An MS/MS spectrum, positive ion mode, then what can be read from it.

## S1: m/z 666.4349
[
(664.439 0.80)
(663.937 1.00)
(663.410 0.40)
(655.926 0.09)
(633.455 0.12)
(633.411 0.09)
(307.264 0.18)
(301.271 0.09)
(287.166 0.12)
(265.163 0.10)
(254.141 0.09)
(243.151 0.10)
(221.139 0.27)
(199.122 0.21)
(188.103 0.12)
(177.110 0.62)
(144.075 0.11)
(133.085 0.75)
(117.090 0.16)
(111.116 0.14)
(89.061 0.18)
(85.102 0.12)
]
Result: By mass alone: 144.075 C5H10N3O2+, 111.116 C8H15+. Formula: undetermined. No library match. Observed at 357 s.
